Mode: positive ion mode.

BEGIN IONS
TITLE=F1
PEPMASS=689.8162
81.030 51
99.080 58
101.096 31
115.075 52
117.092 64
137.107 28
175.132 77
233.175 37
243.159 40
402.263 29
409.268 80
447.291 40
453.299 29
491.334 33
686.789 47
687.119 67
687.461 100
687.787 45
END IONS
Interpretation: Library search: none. Formula: undetermined. By mass alone: 137.107 C8H13N2+, 101.096 C6H13O+, 99.080 C6H11O+. Elutes at 9.3 min.

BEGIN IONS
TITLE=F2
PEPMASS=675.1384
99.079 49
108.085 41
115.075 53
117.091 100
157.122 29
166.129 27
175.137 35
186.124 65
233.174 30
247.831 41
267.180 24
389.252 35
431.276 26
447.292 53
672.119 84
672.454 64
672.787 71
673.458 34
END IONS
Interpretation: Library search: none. Formula: undetermined. By mass alone: 117.091 C6H13O2+, 115.075 C6H11O2+. Elutes at 9.4 min.

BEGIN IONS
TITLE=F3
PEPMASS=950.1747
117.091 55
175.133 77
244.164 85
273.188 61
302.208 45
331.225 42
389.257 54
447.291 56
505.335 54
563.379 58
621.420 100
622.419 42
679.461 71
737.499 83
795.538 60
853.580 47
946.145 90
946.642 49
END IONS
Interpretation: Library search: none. Formula: undetermined. By mass alone: 117.091 C6H13O2+. Elutes at 9.4 min.

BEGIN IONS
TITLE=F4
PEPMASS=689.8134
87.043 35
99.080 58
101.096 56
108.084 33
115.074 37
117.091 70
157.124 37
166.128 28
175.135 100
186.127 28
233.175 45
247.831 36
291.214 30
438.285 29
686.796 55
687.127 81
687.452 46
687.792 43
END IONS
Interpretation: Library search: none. Formula: undetermined. By mass alone: 117.091 C6H13O2+, 101.096 C6H13O+, 99.080 C6H11O+, 87.043 C4H7O2+. Elutes at 9.4 min.

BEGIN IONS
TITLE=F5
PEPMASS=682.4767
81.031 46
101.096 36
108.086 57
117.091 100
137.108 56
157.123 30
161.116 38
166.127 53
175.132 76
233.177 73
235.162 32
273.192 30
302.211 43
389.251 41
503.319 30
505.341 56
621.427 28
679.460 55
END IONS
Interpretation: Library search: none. Formula: undetermined. By mass alone: 117.091 C6H13O2+, 101.096 C6H13O+. Elutes at 9.4 min.

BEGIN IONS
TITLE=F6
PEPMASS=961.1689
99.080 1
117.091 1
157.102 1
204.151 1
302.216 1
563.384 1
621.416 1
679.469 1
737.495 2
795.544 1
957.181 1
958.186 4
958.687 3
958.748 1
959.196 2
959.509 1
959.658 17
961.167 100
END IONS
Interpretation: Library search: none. Formula: undetermined. By mass alone: 117.091 C6H13O2+, 99.080 C6H11O+. Elutes at 9.3 min.

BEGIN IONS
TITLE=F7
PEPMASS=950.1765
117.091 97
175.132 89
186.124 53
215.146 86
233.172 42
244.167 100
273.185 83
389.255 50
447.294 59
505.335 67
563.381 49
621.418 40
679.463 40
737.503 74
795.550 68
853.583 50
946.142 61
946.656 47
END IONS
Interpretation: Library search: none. Formula: undetermined. By mass alone: 117.091 C6H13O2+. Elutes at 9.4 min.

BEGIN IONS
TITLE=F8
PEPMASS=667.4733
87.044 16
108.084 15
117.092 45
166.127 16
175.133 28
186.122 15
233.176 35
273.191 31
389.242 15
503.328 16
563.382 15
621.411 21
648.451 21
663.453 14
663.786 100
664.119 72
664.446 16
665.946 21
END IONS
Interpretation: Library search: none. Formula: undetermined. By mass alone: 87.044 C4H7O2+. Elutes at 9.4 min.
